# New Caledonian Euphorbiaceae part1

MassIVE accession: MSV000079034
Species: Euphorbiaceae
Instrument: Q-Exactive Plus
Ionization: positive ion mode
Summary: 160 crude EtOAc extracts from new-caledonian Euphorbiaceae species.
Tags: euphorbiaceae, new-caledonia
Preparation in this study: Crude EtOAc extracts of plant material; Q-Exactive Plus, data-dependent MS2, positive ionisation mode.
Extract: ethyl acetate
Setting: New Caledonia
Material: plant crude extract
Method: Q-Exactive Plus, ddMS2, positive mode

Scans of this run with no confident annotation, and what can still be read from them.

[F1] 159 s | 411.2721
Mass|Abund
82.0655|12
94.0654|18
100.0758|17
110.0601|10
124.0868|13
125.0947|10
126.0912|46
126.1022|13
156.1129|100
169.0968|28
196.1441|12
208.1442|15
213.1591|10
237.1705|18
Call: By mass alone: 156.1129 C7H14N3O+, 126.1022 C6H12N3+, 124.0868 C6H10N3+, 110.0601 C6H8NO+, 100.0758 C5H10NO+, 94.0654 C6H8N+, 82.0655 C5H8N+. No formula scored well. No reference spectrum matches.

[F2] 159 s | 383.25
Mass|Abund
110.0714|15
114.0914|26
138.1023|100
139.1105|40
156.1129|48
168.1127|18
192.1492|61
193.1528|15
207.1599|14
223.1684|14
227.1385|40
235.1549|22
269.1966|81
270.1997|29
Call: By mass alone: 168.1127 C8H14N3O+, 156.1129 C7H14N3O+, 138.1023 C7H12N3+, 114.0914 C6H12NO+, 110.0714 C5H8N3+. No formula scored well. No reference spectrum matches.

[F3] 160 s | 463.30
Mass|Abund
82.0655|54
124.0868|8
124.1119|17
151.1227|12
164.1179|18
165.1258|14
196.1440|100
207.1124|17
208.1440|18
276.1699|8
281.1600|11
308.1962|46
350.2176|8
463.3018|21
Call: By mass alone: 164.1179 C9H14N3+, 151.1227 C9H15N2+, 124.1119 C8H14N+, 124.0868 C6H10N3+, 82.0655 C5H8N+. No formula scored well. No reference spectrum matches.

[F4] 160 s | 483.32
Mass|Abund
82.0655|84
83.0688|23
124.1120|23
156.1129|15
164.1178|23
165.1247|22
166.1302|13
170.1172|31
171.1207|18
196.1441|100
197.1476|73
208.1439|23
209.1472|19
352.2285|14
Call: By mass alone: 164.1178 C9H14N3+, 156.1129 C7H14N3O+, 124.1120 C8H14N+, 82.0655 C5H8N+. No formula scored well. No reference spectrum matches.

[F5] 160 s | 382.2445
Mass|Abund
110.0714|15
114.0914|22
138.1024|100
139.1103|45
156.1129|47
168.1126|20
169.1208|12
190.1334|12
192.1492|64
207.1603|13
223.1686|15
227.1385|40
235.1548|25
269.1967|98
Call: By mass alone: 168.1126 C8H14N3O+, 156.1129 C7H14N3O+, 138.1024 C7H12N3+, 114.0914 C6H12NO+, 110.0714 C5H8N3+. No formula scored well. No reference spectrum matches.

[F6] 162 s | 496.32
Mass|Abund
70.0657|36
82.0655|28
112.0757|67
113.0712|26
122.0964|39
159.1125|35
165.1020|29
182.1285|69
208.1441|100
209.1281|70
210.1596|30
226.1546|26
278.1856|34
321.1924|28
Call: By mass alone: 122.0964 C8H12N+, 113.0712 C5H9N2O+, 112.0757 C6H10NO+, 82.0655 C5H8N+, 70.0657 C4H8N+. No formula scored well. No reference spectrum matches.

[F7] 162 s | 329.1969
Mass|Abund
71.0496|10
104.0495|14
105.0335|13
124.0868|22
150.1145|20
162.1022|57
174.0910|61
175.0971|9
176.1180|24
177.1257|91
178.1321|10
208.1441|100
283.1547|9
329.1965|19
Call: By mass alone: 162.1022 C9H12N3+, 124.0868 C6H10N3+, 104.0495 C7H6N+, 71.0496 C4H7O+. No formula scored well. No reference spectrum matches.

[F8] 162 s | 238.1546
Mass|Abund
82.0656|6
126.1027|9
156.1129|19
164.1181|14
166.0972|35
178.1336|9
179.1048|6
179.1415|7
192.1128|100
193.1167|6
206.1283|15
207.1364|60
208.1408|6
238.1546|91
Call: By mass alone: 166.0972 C8H12N3O+, 164.1181 C9H14N3+, 156.1129 C7H14N3O+, 126.1027 C6H12N3+, 82.0656 C5H8N+. No formula scored well. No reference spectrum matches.

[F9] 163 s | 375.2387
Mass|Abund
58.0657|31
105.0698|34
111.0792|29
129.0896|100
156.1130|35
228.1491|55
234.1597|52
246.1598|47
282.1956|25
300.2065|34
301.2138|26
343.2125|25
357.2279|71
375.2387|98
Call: By mass alone: 156.1130 C7H14N3O+, 105.0698 C8H9+, 58.0657 C3H8N+. No formula scored well. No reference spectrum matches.

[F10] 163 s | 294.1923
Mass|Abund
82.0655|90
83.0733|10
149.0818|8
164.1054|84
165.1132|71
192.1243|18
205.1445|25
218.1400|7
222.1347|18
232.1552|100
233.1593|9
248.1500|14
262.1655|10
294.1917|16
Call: By mass alone: 82.0655 C5H8N+. No formula scored well. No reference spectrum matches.

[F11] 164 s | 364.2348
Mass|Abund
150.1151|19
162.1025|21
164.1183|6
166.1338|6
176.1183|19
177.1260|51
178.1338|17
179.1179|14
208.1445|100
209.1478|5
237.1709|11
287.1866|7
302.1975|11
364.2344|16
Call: By mass alone: 166.1338 C9H16N3+, 164.1183 C9H14N3+, 162.1025 C9H12N3+. No formula scored well. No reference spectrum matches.

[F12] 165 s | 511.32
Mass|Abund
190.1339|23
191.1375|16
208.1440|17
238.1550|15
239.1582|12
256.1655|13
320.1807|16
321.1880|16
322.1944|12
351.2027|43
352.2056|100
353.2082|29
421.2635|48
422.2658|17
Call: No formula scored well. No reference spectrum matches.

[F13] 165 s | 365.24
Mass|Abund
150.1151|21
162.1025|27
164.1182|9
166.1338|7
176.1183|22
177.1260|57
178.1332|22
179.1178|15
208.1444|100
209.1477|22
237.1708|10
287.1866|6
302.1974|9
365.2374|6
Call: By mass alone: 164.1182 C9H14N3+, 162.1025 C9H12N3+. No formula scored well. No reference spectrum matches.

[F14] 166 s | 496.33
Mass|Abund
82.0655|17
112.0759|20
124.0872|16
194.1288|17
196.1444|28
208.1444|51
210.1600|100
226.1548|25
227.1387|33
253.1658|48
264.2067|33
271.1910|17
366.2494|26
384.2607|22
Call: By mass alone: 124.0872 C6H10N3+, 112.0759 C6H10NO+, 82.0655 C5H8N+. No formula scored well. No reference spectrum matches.

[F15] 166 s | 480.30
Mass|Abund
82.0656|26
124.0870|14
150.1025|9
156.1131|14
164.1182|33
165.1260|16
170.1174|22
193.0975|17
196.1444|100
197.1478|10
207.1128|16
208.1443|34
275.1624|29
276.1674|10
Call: By mass alone: 164.1182 C9H14N3+, 156.1131 C7H14N3O+, 150.1025 C8H12N3+, 124.0870 C6H10N3+, 82.0656 C5H8N+. No formula scored well. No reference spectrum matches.

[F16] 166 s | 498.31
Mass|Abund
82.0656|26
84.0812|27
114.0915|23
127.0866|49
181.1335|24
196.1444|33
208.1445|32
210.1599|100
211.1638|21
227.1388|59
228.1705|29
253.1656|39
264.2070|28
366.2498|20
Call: By mass alone: 127.0866 C6H11N2O+, 114.0915 C6H12NO+, 84.0812 C5H10N+, 82.0656 C5H8N+. No formula scored well. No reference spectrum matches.

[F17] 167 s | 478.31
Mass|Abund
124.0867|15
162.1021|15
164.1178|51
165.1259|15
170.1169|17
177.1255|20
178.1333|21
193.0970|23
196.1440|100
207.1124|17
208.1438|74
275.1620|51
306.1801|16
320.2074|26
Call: By mass alone: 164.1178 C9H14N3+, 162.1021 C9H12N3+, 124.0867 C6H10N3+. No formula scored well. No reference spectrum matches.

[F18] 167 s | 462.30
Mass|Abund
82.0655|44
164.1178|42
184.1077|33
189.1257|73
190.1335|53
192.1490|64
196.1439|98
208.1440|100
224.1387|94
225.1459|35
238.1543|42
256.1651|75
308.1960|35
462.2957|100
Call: By mass alone: 164.1178 C9H14N3+, 82.0655 C5H8N+. No formula scored well. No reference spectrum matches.

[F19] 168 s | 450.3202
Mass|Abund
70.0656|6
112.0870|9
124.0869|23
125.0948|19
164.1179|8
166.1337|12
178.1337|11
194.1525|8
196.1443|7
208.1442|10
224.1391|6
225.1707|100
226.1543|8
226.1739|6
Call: By mass alone: 166.1337 C9H16N3+, 164.1179 C9H14N3+, 124.0869 C6H10N3+, 112.0870 C5H10N3+, 70.0656 C4H8N+. No formula scored well. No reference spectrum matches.

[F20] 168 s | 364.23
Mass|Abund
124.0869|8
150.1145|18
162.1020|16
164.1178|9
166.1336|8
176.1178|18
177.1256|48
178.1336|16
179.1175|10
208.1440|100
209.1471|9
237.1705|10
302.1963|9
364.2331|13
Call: By mass alone: 166.1336 C9H16N3+, 164.1178 C9H14N3+, 124.0869 C6H10N3+. No formula scored well. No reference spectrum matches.

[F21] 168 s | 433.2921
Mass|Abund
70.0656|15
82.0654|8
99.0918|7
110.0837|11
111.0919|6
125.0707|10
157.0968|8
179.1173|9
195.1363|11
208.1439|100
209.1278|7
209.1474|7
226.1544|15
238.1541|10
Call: By mass alone: 111.0919 C6H11N2+, 99.0918 C5H11N2+, 82.0654 C5H8N+, 70.0656 C4H8N+. No formula scored well. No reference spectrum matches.

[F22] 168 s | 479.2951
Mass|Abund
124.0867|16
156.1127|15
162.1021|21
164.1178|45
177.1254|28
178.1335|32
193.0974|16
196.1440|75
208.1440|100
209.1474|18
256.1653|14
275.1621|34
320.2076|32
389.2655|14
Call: By mass alone: 164.1178 C9H14N3+, 162.1021 C9H12N3+, 156.1127 C7H14N3O+, 124.0867 C6H10N3+. No formula scored well. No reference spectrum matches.

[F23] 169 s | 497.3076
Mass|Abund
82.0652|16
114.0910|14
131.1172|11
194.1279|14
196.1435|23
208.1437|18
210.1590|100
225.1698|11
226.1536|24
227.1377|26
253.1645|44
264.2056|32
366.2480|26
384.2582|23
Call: By mass alone: 82.0652 C5H8N+. No formula scored well. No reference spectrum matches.

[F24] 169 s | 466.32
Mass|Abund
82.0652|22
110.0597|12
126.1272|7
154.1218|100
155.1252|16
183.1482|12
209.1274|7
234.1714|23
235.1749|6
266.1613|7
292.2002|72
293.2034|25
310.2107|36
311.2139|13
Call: By mass alone: 126.1272 C8H16N+, 82.0652 C5H8N+. No formula scored well. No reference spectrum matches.

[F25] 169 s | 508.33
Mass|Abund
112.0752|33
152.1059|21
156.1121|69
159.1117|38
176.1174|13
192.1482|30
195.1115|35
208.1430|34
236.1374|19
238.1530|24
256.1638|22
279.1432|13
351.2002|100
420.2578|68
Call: No formula scored well. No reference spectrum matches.

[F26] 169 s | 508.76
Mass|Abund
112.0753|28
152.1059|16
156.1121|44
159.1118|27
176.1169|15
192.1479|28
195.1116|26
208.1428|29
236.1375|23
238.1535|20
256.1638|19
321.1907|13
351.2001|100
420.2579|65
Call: No formula scored well. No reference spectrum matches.

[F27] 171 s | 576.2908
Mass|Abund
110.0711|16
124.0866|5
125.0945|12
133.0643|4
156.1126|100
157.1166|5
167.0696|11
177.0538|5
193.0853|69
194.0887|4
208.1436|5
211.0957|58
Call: By mass alone: 156.1126 C7H14N3O+, 110.0711 C5H8N3+. No formula scored well. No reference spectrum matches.

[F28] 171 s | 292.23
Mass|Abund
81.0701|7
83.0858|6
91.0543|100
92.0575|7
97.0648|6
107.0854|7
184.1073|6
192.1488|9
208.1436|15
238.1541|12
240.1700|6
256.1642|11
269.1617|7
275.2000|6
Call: By mass alone: 91.0543 C7H7+, 83.0858 C6H11+, 81.0701 C6H9+. No formula scored well. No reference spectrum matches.

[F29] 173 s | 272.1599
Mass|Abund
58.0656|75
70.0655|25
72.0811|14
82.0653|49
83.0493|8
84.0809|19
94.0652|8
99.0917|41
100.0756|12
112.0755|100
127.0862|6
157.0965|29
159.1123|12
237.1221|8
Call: By mass alone: 99.0917 C5H11N2+, 94.0652 C6H8N+, 84.0809 C5H10N+, 83.0493 C5H7O+, 82.0653 C5H8N+, 72.0811 C4H10N+, 70.0655 C4H8N+, 58.0656 C3H8N+. No formula scored well. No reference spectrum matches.
